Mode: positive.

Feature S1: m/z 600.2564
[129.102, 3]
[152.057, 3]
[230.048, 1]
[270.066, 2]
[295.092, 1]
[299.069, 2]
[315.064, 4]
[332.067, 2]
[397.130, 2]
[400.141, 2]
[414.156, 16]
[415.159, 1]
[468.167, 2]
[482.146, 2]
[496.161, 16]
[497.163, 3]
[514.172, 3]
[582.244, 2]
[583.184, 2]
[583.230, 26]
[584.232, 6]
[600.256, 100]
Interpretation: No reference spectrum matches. Formula candidates: C29H36F2N7O3S+ (score 0.72, explains 90%); C31H34N7O6+ (score 0.28, explains 86%). If right, neutral C29H35F2N7O3S, [M+H]+. Assuming C29H36F2N7O3S+: assigned ions: 583.230 C29H33F2N6O3S+, 582.244 C29H34F2N7O2S+, 514.172 C25H26F2N5O3S+, 496.161 C25H24F2N5O2S+, 482.146 C24H22F2N5O2S+, 397.130 C21H19F2N4S+, 332.067 C16H12F2N3OS+, 152.057 C5H6N5O+, 129.102 C6H13N2O+. Losses from the precursor: NH3 to 583.230. RT 1.6 min.

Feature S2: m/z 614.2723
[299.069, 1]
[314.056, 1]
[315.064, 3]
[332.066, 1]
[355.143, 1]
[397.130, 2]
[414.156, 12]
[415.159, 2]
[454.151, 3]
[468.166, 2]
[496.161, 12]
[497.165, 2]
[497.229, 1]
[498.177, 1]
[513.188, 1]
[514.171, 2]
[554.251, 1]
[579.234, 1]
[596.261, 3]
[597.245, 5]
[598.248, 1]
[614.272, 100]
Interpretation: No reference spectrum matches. Formula candidates: C31H40N3O10+ (score 0.27, explains 92%). Losses from the precursor: NH3 to 597.245, H2O to 596.261. RT 1.6 min.

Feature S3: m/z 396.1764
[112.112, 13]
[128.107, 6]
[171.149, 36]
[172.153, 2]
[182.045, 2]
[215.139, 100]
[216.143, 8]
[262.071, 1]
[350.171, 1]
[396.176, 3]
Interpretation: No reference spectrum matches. Formula candidates: C18H26N3O7+ (score 0.90, explains 86%). If right, neutral C18H25N3O7, [M+H]+. Assuming C18H26N3O7+: main product ions: 215.139 C10H19N2O3+, 171.149 C9H19N2O+, 128.107 C7H14NO+, 112.112 C7H14N+. RT 1.6 min.

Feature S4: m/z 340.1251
[111.044, 1]
[128.107, 3]
[142.123, 2]
[152.057, 100] C5H6N5O+ loss of C8H12O5
[153.041, 1]
[153.054, 1]
[153.060, 3]
[159.149, 37]
[160.152, 1]
[164.034, 2]
[166.072, 43] C6H8N5O+ loss of C7H10O5
[167.076, 1]
[180.077, 1]
[192.102, 1]
[234.040, 2]
[252.050, 2]
[304.046, 1]
Interpretation: C13H18N5O6+; most likely C13H17N5O6 as [M+H]+. No structure assigned. This scan alone may not settle the call. Estimated probability 0.75. RT 1.6 min.
Ranked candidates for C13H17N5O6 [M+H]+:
- COC1C(O)C(COC(C)=O)OC1n1cnc2c(=O)nc(N)[nH]c21 (in silico) 5%
- COC1C(O)C(CO)OC1n1cnc2c(=O)[nH]c(NC(C)=O)nc21 3%
- COC1OC2C(C(C)O)OC(n3cnc4c(=O)[nH]c(N)nc43)C2O1 3%
- something else 89%

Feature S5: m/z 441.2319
[110.071, 2]
[116.070, 1]
[129.101, 1]
[141.100, 13] C5H14N2NaO+
[147.091, 1]
[201.123, 1]
[213.123, 6] C10H17N2O3+
[241.116, 50] C9H18N2NaO4+
[242.120, 3]
[259.144, 2]
[325.187, 1]
[341.133, 5] C13H22N2NaO7+ loss of C5H12N2
[341.216, 100] C14H30N4NaO4+ loss of C4H4O3
[342.220, 11]
[441.233, 24] precursor
Interpretation: [M+Na]+ of C18H34N4O7; best candidate, uncertain: bisucaberin B, NCCCCCN(O)C(=O)CCC(=O)NCCCCCN(O)C(=O)CCC(=O)O. Likely class: Fatty Acyls. Another ion of the same compound would help confirm this. Estimated probability 0.55. RT 1.6 min.

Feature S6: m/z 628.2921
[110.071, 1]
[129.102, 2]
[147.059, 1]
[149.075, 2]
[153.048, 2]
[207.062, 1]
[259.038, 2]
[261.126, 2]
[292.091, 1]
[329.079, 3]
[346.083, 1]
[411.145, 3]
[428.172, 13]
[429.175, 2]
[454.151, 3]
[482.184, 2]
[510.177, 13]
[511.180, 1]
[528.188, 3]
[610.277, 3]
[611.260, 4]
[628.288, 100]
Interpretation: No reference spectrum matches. No formula scored well. Low-mass fragments fit 129.102 C6H13N2O+, 110.071 C5H8N3+. RT 1.6 min.

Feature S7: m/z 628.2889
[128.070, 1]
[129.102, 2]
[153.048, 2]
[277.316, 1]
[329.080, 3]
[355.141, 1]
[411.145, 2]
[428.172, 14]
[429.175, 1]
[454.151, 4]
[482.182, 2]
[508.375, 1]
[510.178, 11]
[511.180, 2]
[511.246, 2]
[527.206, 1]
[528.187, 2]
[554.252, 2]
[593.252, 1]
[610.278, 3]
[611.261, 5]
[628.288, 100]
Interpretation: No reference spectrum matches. Formula candidates: C33H38N7O6+ (score 0.10, explains 85%). Losses from the precursor: NH3 to 611.261, H2O to 610.278. Low-mass fragments fit 129.102 C6H13N2O+. RT 1.6 min.

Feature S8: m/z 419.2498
[100.039, 3]
[102.091, 7] C5H12NO+
[119.118, 8] C5H15N2O+
[138.091, 1]
[154.086, 5] C8H12NO2+
[165.102, 6] C9H13N2O+
[183.113, 2]
[184.097, 2]
[201.123, 91] C9H17N2O3+
[202.107, 2]
[202.127, 4]
[219.134, 2]
[283.129, 20]
[284.132, 2]
[301.139, 70] C13H21N2O6+ loss of C5H14N2O
[302.143, 6]
[319.234, 100] C14H31N4O4+ loss of C4H4O3
[320.237, 9]
[419.250, 29] precursor
Interpretation: [M+H]+ of C18H34N4O7; best candidate, uncertain: bisucaberin B, NCCCCCN(O)C(=O)CCC(=O)NCCCCCN(O)C(=O)CCC(=O)O. Likely class: Fatty Acyls. Estimated probability 0.60. RT 1.7 min.
Ranked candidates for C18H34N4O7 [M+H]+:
- bisucaberin B, NCCCCCN(O)C(=O)CCC(=O)NCCCCCN(O)C(=O)CCC(=O)O 60%
- something else 40%

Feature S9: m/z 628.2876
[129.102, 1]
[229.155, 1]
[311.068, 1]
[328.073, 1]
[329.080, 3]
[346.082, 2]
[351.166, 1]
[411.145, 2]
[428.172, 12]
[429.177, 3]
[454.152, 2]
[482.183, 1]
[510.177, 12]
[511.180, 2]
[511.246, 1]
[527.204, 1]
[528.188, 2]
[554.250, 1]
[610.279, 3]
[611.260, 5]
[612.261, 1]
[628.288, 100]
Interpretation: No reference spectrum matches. Formula candidates: C32H42N3O10+ (score 0.46, explains 91%); C33H38N7O6+ (score 0.10, explains 96%). Losses from the precursor: NH3 to 611.260, H2O to 610.279. Low-mass fragments fit 129.102 C6H13N2O+. RT 1.7 min.

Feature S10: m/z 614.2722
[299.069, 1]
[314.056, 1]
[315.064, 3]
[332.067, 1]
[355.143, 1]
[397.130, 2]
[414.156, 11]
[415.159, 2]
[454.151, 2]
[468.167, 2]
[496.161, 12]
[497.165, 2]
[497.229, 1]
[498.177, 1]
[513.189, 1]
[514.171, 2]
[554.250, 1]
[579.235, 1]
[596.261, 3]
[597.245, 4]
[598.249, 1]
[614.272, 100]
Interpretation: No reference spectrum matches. Formula candidates: C31H40N3O10+ (score 0.30, explains 92%). Losses from the precursor: NH3 to 597.245, H2O to 596.261, C2H4O2 to 554.250. RT 1.7 min.

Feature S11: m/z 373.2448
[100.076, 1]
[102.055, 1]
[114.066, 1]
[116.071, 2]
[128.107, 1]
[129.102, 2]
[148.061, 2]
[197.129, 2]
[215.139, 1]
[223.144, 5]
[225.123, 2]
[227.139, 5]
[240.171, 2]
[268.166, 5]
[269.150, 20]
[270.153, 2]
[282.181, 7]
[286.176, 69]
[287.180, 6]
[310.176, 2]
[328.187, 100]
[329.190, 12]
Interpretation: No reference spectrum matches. Formula candidates: C17H33N4O5+ (score 0.29, explains 86%). Losses from the precursor: C2H7N to 328.187. RT 1.8 min.

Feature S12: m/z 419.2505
[100.039, 3]
[102.091, 7] C5H12NO+
[119.118, 9] C5H15N2O+
[138.091, 1]
[154.086, 4]
[165.102, 6] C9H13N2O+
[183.113, 2]
[184.097, 2]
[201.123, 91] C9H17N2O3+
[202.107, 1]
[202.127, 5]
[219.134, 2]
[283.129, 19]
[284.132, 1]
[301.140, 68] C13H21N2O6+ loss of C5H14N2O
[302.143, 6]
[319.234, 100] C14H31N4O4+ loss of C4H4O3
[320.238, 10]
[419.250, 28] precursor
Interpretation: [M+H]+ of C18H34N4O7; best candidate, uncertain: bisucaberin B, NCCCCCN(O)C(=O)CCC(=O)NCCCCCN(O)C(=O)CCC(=O)O. Likely class: Fatty Acyls. Estimated probability 0.60. RT 1.8 min.
Ranked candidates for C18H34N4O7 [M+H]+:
- bisucaberin B, NCCCCCN(O)C(=O)CCC(=O)NCCCCCN(O)C(=O)CCC(=O)O 60%
- something else 40%

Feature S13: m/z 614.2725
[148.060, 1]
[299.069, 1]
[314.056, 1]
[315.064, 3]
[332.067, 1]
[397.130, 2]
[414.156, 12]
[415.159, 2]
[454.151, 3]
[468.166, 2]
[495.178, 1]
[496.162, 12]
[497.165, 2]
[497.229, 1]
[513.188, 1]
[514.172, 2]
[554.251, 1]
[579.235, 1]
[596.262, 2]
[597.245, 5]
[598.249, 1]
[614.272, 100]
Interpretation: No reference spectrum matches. Formula candidates: C31H40N3O10+ (score 0.18, explains 92%). Losses from the precursor: NH3 to 597.245, H2O to 596.262. RT 1.8 min.

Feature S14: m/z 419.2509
[100.039, 3]
[102.091, 6] C5H12NO+
[110.071, 2]
[116.071, 4]
[119.118, 8] C5H15N2O+
[129.102, 2]
[154.086, 5] C8H12NO2+
[165.102, 6] C9H13N2O+
[184.097, 3]
[201.123, 88] C9H17N2O3+
[202.127, 5]
[219.134, 2]
[283.129, 19]
[290.187, 3]
[293.150, 3]
[301.140, 70] C13H21N2O6+ loss of C5H14N2O
[302.143, 6]
[319.234, 100] C14H31N4O4+ loss of C4H4O3
[320.238, 12]
[361.176, 3]
[379.060, 2]
[419.251, 26] precursor
Interpretation: [M+H]+ of C18H34N4O7; best candidate, uncertain: bisucaberin B, NCCCCCN(O)C(=O)CCC(=O)NCCCCCN(O)C(=O)CCC(=O)O. Likely class: Fatty Acyls. Estimated probability 0.60. RT 1.9 min.
Ranked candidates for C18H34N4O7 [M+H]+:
- bisucaberin B, NCCCCCN(O)C(=O)CCC(=O)NCCCCCN(O)C(=O)CCC(=O)O 60%
- something else 40%

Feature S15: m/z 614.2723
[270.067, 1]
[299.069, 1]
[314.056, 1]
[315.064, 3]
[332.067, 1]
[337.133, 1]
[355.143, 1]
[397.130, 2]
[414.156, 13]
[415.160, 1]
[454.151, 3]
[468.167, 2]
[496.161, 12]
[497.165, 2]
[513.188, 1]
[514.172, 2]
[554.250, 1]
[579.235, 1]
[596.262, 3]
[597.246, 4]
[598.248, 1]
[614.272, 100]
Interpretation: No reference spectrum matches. Formula candidates: C31H40N3O10+ (score 0.26, explains 92%). Losses from the precursor: NH3 to 597.246, H2O to 596.262. RT 1.9 min.

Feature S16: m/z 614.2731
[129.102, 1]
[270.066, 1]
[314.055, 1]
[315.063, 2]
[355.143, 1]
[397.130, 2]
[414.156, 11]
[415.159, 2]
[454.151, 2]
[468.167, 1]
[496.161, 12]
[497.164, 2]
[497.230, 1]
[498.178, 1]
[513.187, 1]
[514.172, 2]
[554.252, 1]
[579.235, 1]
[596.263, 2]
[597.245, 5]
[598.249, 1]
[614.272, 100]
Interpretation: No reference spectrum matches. Formula candidates: C31H40N3O10+ (score 0.17, explains 92%); C32H36N7O6+ (score 0.10, explains 92%). Losses from the precursor: H2O to 596.263. Low-mass fragments fit 129.102 C6H13N2O+. RT 2.0 min.

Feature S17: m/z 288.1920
[100.039, 4]
[122.096, 1]
[130.065, 7] C9H8N+ loss of C4H18N2O4
[132.102, 2]
[137.107, 1]
[138.091, 3]
[143.118, 1]
[144.102, 11] C7H14NO2+ loss of C6H12N2O2
[154.086, 8] C8H12NO2+ loss of C5H14N2O2
[158.118, 2]
[165.102, 19]
[166.105, 1]
[183.113, 5] C9H15N2O2+ loss of C4H11NO2
[185.165, 3]
[189.160, 6] C9H21N2O2+ loss of C4H5NO2
[198.076, 5]
[201.123, 100] C9H17N2O3+ loss of C4H9NO
[202.127, 4]
[243.134, 93] C11H19N2O4+ loss of C2H7N
[243.169, 2]
[244.138, 5]
[271.165, 3]
Interpretation: C13H26N3O4+; most likely C13H25N3O4 as [M+H]+. No structure assigned. This scan alone may not settle the call. Estimated probability 0.88. RT 2.0 min.
Ranked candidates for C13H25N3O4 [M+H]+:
- Val-Gly-Ile, CCC(C)C(NC(=O)CNC(=O)C(N)C(C)C)C(=O)O 13%
- Val-Gly-Leu, CC(C)CC(NC(=O)CNC(=O)C(N)C(C)C)C(=O)O 4%
- something else 83%

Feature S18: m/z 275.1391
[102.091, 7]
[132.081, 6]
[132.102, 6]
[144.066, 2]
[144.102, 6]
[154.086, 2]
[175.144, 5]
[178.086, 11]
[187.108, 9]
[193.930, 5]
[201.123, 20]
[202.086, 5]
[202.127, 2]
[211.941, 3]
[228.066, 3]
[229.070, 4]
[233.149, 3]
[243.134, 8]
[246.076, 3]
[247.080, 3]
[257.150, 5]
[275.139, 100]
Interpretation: C15H19N2O3+; most likely C15H18N2O3 as [M+H]+. No structure assigned. RT 2.1 min.

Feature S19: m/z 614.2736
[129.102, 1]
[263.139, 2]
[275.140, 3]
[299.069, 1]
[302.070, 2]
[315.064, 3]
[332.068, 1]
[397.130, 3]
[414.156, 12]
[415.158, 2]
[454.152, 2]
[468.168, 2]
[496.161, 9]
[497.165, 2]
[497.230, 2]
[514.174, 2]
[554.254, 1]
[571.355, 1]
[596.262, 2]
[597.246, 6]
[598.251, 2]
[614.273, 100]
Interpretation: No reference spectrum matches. Formula candidates: C30H38F2N7O3S+ (score 0.83, explains 97%); C31H40N3O10+ (score 0.14, explains 89%). Assuming C30H38F2N7O3S+: main product ions: 597.246 C30H35F2N6O3S+, 596.262 C30H36F2N7O2S+, 497.230 C26H31F2N6S+, 496.161 C25H24F2N5O2S+, 468.168 C24H24F2N5OS+, 454.152 C23H22F2N5OS+, 397.130 C21H19F2N4S+, 129.102 C6H13N2O+. Losses from the precursor: NH3 to 597.246, H2O to 596.262. RT 2.1 min.

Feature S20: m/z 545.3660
[100.039, 2]
[102.091, 2]
[161.129, 4] C7H17N2O2+
[168.102, 7] C9H14NO2+
[183.113, 4] C9H15N2O2+
[185.129, 11] C9H17N2O2+
[201.123, 13] C9H17N2O3+
[227.139, 2]
[243.134, 21] C11H19N2O4+
[267.134, 22] C13H19N2O4+
[285.145, 4] C13H21N2O5+
[303.239, 23] C14H31N4O3+
[304.243, 2]
[345.250, 11] C16H33N4O4+
[361.245, 2]
[367.234, 10] C18H31N4O4+ loss of C7H18N2O3
[385.245, 80] C18H33N4O5+ loss of C7H16N2O2
[386.248, 10]
[409.245, 2]
[427.255, 59] C20H35N4O6+ loss of C5H14N2O
[428.258, 10]
[545.366, 100] precursor
Interpretation: Tentatively CC(=O)N(O)CCCCCNC(=O)CCC(=O)NCCCCCNC(=O)CCC(=O)N(O)CCCCCN or a related isomer (C25H48N6O7, [M+H]+). Likely class: Fatty Acyls. Estimated probability 0.52. RT 2.1 min.
Ranked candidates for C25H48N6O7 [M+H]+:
- CC(=O)N(O)CCCCCNC(=O)CCC(=O)NCCCCCNC(=O)CCC(=O)N(O)CCCCCN 28%
- CC(=O)N(O)CCCCCNC(=O)CCC(=O)N(O)CCCCCNC(=O)CCC(=O)NCCCCCN 12%
- something else 60%

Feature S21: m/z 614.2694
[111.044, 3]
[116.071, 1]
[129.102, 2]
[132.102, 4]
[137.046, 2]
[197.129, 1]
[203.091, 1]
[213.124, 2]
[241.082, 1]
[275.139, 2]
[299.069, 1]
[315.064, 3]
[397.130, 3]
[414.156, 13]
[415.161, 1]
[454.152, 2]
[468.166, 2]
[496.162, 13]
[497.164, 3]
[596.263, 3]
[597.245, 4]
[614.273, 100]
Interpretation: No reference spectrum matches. No formula scored well. Low-mass fragments fit 137.046 C5H5N4O+, 132.102 C6H14NO2+, 129.102 C6H13N2O+, 116.071 C5H10NO2+, 111.044 C6H7O2+. RT 2.2 min.

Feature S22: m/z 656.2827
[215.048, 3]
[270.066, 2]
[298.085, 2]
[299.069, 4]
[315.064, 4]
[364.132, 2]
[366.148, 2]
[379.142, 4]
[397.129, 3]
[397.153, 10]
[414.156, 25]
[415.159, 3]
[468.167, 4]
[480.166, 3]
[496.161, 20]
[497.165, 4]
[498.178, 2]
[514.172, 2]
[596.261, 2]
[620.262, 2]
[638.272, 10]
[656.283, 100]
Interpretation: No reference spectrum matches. Formula candidates: C36H43NNaO9+ (score 0.23, explains 97%). Losses from the precursor: H2O to 638.272. RT 2.2 min.

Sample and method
Organism: Mucilaginibacter sp. YR332
MS platform: Q Exactive
Study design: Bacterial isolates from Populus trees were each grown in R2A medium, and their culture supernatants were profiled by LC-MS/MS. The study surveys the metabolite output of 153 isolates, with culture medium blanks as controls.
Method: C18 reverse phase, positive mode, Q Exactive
Medium: R2A
Strain: Mucilaginibacter sp. YR332
Material: culture supernatant
Extract: methanol-water (1:1)
Dataset: Populus trees 153 microbial isolates
Tags: Populus tree, Plant-microbiome
